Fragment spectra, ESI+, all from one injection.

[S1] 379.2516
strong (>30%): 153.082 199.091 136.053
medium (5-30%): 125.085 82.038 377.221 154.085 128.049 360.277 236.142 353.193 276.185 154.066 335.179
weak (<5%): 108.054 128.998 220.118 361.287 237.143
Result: Low-mass fragments fit 154.066 C11H8N+, 128.049 C9H6N+. No formula scored well. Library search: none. RT 321 s.

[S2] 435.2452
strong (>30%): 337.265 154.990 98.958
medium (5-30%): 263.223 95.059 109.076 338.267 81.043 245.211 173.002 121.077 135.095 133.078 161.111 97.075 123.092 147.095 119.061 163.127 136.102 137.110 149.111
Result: Low-mass fragments fit 123.092 C7H11N2+, 109.076 C6H9N2+. No formula scored well. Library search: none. RT 306 s.

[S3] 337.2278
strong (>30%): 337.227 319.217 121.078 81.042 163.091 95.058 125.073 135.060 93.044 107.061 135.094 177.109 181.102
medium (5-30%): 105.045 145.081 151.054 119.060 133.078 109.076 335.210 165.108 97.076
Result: Neutral losses: H2O to 319.217. Low-mass fragments fit 119.060 C7H7N2+, 109.076 C6H9N2+, 105.045 C6H5N2+, 97.076 C5H9N2+, 93.044 C5H5N2+. No formula scored well. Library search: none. RT 285 s.

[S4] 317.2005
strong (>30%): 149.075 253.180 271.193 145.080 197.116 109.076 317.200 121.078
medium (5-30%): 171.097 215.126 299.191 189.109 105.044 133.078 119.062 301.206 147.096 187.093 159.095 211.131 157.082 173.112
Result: Neutral losses: CH2O2 to 271.193. Low-mass fragments fit 109.076 C6H9N2+, 105.044 C6H5N2+. No formula scored well. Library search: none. RT 297 s.

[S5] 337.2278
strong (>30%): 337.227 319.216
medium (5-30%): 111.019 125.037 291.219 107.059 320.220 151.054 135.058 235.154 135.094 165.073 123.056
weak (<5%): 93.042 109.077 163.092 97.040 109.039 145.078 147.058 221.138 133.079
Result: Neutral losses: H2O to 319.216. Formula candidates: C22H29N2O+ (score 0.92, explains 31%). If right, neutral C22H28N2O, [M+H]+. If C22H29N2O+: assigned ions: 319.216 C22H27N2+, 151.054 C12H7+, 109.077 C6H9N2+, 109.039 C5H5N2O+, 107.059 C6H7N2+, 97.040 C4H5N2O+. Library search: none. RT 326 s.

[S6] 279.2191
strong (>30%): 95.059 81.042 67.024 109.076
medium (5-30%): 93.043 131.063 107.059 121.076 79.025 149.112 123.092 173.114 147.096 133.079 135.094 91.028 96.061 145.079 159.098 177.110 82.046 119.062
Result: Low-mass fragments fit 123.092 C7H11N2+, 121.076 C7H9N2+, 109.076 C6H9N2+. No formula scored well. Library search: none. RT 338 s.

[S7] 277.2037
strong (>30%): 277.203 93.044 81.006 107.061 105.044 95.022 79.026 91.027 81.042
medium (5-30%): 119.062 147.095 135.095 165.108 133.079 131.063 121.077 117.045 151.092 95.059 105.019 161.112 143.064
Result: Low-mass fragments fit 105.044 C6H5N2+, 93.044 C5H5N2+. No formula scored well. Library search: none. RT 315 s.

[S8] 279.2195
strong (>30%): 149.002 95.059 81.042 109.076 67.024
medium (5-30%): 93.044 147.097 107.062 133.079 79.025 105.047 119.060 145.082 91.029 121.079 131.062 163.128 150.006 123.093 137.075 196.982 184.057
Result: Low-mass fragments fit 109.076 C6H9N2+, 91.029 C5H3N2+. No formula scored well. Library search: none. RT 294 s.

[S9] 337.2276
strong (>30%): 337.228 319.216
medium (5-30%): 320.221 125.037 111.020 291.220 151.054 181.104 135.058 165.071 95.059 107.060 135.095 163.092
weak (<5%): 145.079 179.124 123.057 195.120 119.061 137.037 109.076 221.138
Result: Neutral losses: H2O to 319.216. Low-mass fragments fit 109.076 C6H9N2+, 107.060 C6H7N2+. No formula scored well. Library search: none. RT 289 s.

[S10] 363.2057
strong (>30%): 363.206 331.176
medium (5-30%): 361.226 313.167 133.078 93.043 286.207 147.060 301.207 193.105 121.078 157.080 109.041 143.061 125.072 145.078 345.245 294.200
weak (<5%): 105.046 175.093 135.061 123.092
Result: Low-mass fragments fit 125.072 C6H9N2O+, 123.092 C7H11N2+. No formula scored well. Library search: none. RT 284 s.

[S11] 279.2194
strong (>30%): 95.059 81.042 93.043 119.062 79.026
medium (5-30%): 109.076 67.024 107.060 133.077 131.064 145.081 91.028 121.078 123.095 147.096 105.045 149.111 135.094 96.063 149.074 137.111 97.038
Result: Low-mass fragments fit 109.076 C6H9N2+, 107.060 C6H7N2+, 105.045 C6H5N2+. No formula scored well. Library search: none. RT 296 s.

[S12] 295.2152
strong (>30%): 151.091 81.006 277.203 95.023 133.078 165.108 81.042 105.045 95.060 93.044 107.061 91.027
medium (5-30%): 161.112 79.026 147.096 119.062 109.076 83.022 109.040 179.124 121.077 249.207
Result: Neutral losses: H2O to 277.203. Low-mass fragments fit 109.076 C6H9N2+, 107.061 C6H7N2+, 105.045 C6H5N2+, 95.060 C5H7N2+. No formula scored well. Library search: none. RT 313 s.

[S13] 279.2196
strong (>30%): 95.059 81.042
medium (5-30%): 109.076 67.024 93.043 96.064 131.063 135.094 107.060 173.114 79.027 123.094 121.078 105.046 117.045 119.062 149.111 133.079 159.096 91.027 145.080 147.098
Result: No formula scored well. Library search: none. RT 328 s.

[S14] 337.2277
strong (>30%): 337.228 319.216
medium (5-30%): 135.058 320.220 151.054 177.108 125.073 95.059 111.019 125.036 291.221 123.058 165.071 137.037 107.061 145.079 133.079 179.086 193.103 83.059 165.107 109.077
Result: Neutral losses: H2O to 319.216, CH2O2 to 291.221. Low-mass fragments fit 111.019 C4H3N2O2+, 109.077 C6H9N2+. No formula scored well. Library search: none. RT 286 s.

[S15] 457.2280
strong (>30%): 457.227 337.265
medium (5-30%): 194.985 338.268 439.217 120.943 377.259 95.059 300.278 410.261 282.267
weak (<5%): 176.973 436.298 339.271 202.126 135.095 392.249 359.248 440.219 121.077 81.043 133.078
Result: Neutral losses: H2O to 439.217, HPO3 to 377.259. No formula scored well. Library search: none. RT 302 s.

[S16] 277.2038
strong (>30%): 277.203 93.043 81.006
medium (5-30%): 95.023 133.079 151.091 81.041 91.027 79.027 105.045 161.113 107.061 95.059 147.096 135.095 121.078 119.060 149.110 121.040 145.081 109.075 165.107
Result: Low-mass fragments fit 119.060 C7H7N2+, 105.045 C6H5N2+. No formula scored well. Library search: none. RT 314 s.

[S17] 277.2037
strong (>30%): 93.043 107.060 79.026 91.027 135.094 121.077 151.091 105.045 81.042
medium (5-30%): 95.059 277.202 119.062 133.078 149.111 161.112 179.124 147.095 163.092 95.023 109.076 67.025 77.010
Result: Low-mass fragments fit 109.076 C6H9N2+, 107.060 C6H7N2+, 105.045 C6H5N2+. No formula scored well. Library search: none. RT 309 s.

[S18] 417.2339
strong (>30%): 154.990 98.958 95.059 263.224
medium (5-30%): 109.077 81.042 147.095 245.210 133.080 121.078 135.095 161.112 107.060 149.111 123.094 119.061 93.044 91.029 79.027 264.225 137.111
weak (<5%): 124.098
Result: Low-mass fragments fit 109.077 C6H9N2+, 107.060 C6H7N2+, 93.044 C5H5N2+, 91.029 C5H3N2+. No formula scored well. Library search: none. RT 304 s.

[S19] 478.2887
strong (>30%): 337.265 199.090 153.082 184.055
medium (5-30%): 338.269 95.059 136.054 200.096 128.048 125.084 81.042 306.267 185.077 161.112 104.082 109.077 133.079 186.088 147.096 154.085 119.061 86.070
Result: Low-mass fragments fit 119.061 C7H7N2+, 109.077 C6H9N2+, 104.082 C3H10N3O+. No formula scored well. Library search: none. RT 287 s.

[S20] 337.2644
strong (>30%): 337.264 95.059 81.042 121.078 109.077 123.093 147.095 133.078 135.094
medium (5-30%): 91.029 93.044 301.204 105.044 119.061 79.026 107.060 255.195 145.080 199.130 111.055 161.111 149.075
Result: Low-mass fragments fit 111.055 C5H7N2O+, 109.077 C6H9N2+, 107.060 C6H7N2+, 91.029 C5H3N2+. No formula scored well. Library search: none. RT 300 s.

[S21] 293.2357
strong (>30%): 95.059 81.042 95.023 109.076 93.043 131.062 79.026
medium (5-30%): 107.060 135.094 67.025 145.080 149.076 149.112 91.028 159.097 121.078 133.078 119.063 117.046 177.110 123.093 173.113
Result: Low-mass fragments fit 109.076 C6H9N2+, 91.028 C5H3N2+. No formula scored well. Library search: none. RT 339 s.

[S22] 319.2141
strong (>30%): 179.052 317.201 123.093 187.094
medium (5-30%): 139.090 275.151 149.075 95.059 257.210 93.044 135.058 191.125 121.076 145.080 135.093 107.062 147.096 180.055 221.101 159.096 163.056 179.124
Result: Low-mass fragments fit 121.076 C7H9N2+. No formula scored well. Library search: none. RT 299 s.

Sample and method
Species: Lycoperdon nigrescens
Instrument: impact HD
Material: mushroom fruiting body tissue
Extract: methanol
Setting: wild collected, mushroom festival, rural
Data set: Mount Pisgah Mushrooms 2019 Samples
Accession: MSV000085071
